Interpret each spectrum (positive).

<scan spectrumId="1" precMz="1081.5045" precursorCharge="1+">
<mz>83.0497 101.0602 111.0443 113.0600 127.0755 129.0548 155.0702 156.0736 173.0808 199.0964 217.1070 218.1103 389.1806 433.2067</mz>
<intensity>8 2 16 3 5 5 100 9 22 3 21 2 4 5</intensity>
<ion>"C5H7O+" "" "C6H7O2+" "" "C7H11O2+" "C6H9O3+" "" "" "" "" "C10H17O5+" "" "C18H29O9+" ""</ion>
</scan>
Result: Ion formula probably C50H81O25+. (p = 0.56). Eluted at 6.1 min.

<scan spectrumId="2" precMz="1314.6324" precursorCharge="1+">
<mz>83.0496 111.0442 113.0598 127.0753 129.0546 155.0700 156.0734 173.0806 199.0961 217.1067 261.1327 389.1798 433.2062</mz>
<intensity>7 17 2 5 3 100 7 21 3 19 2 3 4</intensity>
<ion>"C5H7O+" "C6H7O2+" "" "C7H11O2+" "" "" "" "" "" "C10H17O5+" "" "" ""</ion>
</scan>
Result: Likely formula C30H48O15 ([2M+NH4]+, ion C60H100NO30+). Another ion of the same compound would help confirm this. (p = 0.89). Eluted at 6.2 min.

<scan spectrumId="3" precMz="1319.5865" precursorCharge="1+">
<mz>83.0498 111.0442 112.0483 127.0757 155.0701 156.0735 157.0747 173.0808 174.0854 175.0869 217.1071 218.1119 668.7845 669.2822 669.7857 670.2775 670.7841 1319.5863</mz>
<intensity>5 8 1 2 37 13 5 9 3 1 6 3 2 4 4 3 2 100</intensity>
<ion>"C5H7O+" "C6H7O2+" "" "C7H11O2+" "" "" "" "" "" "" "" "" "" "" "" "" "" "C60H96NaO30+ (precursor)"</ion>
</scan>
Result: Likely formula C30H48O15 ([2M+Na]+, ion C60H96NaO30+). Another ion of the same compound would help confirm this. (p = 0.89). Eluted at 6.2 min.

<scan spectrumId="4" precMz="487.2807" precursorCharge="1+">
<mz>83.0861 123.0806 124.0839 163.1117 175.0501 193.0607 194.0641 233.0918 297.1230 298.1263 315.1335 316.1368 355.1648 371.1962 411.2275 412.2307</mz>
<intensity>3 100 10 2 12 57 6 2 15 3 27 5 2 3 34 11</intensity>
<ion>"" "C8H11O+" "" "" "" "C7H14O4P+" "" "" "C15H22O4P+" "" "C15H24O5P+" "" "" "" "C22H36O5P+ (C3H8O2 lost)" ""</ion>
</scan>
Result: Ion formula probably C25H44O7P+. Another ion of the same compound would help confirm this. (p = 0.62). Eluted at 6.1 min.

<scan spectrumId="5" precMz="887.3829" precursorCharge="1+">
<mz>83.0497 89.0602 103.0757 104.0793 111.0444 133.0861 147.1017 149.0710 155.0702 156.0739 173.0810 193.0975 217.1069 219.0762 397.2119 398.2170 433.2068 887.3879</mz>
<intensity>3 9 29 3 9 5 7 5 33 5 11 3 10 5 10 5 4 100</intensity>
<ion>"C5H7O+" "C4H9O2+" "C5H11O2+" "" "C6H7O2+" "C6H13O3+" "C7H15O3+" "" "" "" "" "" "" "C14H12NaO+" "" "" "" "C40H64NaO20+ (precursor)"</ion>
</scan>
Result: Likely formula C40H64O20 ([M+Na]+, ion C40H64NaO20+). Another ion of the same compound would help confirm this. (p = 0.81). Eluted at 6.0 min.

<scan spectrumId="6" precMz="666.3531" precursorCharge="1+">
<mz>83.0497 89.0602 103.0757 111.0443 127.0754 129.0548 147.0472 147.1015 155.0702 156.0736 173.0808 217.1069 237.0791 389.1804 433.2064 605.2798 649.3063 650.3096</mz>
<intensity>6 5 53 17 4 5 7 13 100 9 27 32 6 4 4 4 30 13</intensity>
<ion>"C5H7O+" "C4H9O2+" "C5H11O2+" "C6H7O2+" "C7H11O2+" "C6H9O3+" "" "C7H15O3+" "" "" "" "C10H17O5+" "" "" "" "" "" ""</ion>
</scan>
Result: Ion formula probably C27H56NO17+. (p = 0.55). Eluted at 6.1 min.

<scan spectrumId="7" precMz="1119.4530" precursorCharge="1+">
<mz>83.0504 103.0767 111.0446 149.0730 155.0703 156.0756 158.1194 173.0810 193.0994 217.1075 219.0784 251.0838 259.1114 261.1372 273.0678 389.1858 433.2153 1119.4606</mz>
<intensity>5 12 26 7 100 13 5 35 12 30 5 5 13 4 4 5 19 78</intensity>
<ion>"C5H7O+" "C5H11O2+" "C6H7O2+" "C8H14K+" "" "" "" "" "" "C10H17O5+" "" "" "" "" "" "" "" "C50H80KO25+ (precursor)"</ion>
</scan>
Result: Ion formula probably C50H80KO25+. Another ion of the same compound would help confirm this. (p = 0.70). Eluted at 6.0 min.

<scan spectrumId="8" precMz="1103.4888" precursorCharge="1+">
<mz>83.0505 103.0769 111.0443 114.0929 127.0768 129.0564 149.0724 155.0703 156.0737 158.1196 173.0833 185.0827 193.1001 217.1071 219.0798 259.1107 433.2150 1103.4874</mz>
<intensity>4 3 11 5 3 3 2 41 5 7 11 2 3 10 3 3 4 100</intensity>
<ion>"C5H7O+" "C5H11O2+" "C6H7O2+" "" "C7H11O2+" "C6H9O3+" "" "" "" "" "" "" "C15H13+" "C10H17O5+" "C16H11O+" "C19H15O+" "C31H29O2+" "C52H79O25+ (precursor)"</ion>
</scan>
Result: Ion formula probably C52H79O25+. This scan alone may not settle the call. (p = 0.74). Eluted at 6.1 min.
Ranked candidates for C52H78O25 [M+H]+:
COCC1OC(OC2C(COCc3ccccc3)OC(C)C(OC)C2OC)C(OC)C(OC)C1OC1OC(CO)C(OC2OC(CO)C(OC3OC4COC(c5ccccc5)OC4C(O)C3O)C(O)C2O)C(OC)C1OC: 0.11
something else: 0.89

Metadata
Organism: Homo sapiens
Acquired on: Q Exactive
Study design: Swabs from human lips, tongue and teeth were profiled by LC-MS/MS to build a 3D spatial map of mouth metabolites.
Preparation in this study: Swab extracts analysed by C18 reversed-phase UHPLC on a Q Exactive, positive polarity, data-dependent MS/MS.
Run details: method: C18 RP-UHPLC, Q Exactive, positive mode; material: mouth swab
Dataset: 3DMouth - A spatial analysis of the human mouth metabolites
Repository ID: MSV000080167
